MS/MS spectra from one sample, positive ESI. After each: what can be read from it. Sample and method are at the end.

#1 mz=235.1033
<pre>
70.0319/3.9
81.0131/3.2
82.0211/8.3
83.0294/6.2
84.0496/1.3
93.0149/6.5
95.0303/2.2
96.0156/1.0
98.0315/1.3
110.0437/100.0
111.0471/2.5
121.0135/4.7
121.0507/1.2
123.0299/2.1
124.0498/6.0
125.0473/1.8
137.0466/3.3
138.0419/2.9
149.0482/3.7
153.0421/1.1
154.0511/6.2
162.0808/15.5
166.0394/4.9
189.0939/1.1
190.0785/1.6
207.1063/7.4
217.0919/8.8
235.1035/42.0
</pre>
Formula candidates: C7H15N4O5+ (score 0.09, explains 21%). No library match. It comes off at 16 s.

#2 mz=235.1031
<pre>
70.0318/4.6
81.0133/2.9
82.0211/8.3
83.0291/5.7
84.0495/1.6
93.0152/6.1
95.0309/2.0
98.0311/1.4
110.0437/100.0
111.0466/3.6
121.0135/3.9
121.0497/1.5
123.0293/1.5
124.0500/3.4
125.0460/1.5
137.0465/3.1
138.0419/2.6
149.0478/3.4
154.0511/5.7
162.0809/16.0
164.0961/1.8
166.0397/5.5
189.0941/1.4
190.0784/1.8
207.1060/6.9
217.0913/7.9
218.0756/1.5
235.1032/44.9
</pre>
Formula candidates: C7H15N4O5+ (score 0.12, explains 14%). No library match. It comes off at 19 s.

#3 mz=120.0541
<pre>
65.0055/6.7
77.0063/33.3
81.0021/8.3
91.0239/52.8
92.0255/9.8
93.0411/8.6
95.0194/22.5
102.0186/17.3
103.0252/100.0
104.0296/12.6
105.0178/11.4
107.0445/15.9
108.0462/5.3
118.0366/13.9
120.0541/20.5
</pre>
No formula scored well. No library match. It comes off at 22 s.

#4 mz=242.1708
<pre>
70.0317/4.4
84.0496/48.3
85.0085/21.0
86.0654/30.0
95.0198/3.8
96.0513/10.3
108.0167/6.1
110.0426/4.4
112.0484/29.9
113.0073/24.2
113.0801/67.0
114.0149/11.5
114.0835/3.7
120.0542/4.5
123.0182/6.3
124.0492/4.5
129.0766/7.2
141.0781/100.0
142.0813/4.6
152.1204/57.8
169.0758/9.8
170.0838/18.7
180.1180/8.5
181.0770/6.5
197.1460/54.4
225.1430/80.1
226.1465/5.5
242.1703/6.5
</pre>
Precursor loses NH3 to 225.1430. No formula scored well. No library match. It comes off at 31 s.

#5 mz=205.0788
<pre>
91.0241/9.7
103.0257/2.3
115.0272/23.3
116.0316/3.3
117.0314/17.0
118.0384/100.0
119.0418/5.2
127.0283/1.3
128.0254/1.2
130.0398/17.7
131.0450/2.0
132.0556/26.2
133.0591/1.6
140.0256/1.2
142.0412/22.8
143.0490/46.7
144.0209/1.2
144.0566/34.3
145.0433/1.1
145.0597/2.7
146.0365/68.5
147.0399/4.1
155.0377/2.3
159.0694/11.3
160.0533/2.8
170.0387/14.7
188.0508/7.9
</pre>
No formula scored well. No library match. It comes off at 33 s.

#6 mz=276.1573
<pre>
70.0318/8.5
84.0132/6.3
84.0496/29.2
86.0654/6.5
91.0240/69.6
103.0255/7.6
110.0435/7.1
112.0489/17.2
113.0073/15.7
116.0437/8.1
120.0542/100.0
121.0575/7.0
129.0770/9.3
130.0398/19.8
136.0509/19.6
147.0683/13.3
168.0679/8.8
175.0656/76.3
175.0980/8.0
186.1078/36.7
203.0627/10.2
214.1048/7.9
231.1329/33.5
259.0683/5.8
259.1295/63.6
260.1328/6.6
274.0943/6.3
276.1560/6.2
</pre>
Precursor loses NH3 to 259.1295. No formula scored well. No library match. It comes off at 33 s.

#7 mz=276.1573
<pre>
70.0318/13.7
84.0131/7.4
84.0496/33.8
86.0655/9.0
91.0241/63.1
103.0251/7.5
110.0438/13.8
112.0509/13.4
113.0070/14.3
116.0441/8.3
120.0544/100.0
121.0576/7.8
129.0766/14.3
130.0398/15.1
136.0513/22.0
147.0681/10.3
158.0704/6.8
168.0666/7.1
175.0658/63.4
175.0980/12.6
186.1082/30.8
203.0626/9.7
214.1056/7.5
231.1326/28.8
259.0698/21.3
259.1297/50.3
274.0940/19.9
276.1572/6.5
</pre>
Precursor loses NH3 to 259.1297. No formula scored well. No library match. It comes off at 36 s.

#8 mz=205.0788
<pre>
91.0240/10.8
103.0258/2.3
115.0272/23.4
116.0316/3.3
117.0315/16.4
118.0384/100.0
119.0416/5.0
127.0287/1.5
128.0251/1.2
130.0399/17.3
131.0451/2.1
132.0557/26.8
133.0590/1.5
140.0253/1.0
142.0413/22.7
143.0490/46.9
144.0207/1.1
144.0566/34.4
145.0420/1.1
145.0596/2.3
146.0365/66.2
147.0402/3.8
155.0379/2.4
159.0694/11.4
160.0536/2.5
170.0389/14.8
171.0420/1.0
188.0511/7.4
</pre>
No formula scored well. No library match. It comes off at 37 s.

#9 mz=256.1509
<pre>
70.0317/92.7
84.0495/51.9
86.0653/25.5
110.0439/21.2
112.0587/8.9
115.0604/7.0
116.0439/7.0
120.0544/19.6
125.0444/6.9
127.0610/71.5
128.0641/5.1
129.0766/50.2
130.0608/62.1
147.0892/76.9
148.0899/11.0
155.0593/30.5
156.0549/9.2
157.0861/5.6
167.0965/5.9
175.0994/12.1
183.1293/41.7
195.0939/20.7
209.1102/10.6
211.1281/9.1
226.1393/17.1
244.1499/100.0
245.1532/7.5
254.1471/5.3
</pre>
Precursor loses CH2O to 226.1393. No formula scored well. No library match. It comes off at 37 s.

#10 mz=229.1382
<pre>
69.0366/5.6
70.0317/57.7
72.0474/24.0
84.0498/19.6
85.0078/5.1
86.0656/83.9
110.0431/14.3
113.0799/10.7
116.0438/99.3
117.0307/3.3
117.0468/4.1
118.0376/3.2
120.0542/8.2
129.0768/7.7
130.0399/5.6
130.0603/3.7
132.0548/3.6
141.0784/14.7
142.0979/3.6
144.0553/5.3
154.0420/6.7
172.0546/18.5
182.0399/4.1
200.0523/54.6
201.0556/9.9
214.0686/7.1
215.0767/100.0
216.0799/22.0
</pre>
No formula scored well. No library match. It comes off at 39 s.

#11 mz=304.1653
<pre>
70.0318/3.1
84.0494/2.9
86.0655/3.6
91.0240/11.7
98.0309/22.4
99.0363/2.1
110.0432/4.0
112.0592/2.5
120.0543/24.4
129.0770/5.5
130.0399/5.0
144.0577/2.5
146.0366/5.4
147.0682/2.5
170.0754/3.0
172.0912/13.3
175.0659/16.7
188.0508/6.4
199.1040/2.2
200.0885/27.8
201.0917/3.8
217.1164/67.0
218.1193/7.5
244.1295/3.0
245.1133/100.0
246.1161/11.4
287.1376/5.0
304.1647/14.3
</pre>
Probably not a sample metabolite as such: magnesium adduct ion, MgC14H29O3Cl+. Estimated probability 0.91. It comes off at 42 s.

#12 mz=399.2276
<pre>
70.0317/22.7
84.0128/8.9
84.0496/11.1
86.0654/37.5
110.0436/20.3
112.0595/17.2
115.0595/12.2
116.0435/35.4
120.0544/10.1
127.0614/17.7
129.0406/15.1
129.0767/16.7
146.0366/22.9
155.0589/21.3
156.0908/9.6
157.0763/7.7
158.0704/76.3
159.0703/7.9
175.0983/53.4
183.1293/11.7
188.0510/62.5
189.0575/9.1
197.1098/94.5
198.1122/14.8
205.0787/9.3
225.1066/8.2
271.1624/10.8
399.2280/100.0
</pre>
Low-mass fragments fit 157.0763 C10H9N2+. No formula scored well. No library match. It comes off at 43 s.

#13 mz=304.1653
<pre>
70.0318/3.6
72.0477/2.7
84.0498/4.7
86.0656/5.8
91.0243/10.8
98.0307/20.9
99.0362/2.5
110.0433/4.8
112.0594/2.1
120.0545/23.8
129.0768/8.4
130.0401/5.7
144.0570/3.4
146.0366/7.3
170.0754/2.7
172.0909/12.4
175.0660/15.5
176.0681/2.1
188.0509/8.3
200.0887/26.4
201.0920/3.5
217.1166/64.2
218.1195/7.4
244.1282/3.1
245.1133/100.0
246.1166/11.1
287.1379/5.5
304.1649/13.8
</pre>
Probably not a sample metabolite as such: magnesium adduct ion, MgC14H29O3Cl+. Estimated probability 0.91. It comes off at 44 s.

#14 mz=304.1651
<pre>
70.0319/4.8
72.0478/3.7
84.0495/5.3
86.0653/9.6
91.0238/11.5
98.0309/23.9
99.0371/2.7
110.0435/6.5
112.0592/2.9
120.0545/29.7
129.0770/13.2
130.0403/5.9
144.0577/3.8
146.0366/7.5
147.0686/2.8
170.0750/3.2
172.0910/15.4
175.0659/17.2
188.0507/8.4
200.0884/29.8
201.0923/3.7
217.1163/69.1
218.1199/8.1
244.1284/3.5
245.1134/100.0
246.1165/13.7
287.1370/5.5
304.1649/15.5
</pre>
Probably not a sample metabolite as such: magnesium adduct ion, MgC14H29O3Cl+. Estimated probability 0.91. It comes off at 45 s.

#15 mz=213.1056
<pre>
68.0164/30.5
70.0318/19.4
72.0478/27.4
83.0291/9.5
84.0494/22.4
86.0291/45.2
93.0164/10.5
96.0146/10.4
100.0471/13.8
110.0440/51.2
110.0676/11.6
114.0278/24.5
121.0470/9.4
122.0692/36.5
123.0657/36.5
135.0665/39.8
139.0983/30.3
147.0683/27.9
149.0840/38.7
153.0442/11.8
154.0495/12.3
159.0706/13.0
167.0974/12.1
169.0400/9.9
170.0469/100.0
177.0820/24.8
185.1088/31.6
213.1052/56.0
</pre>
No formula scored well. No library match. It comes off at 47 s.

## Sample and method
Organism: Paenibacillus
Instrument: impact HD
This injection: treatment: coffee extract; material: bacterial culture extract; medium: Nutrient Broth; time: 48 h
Project: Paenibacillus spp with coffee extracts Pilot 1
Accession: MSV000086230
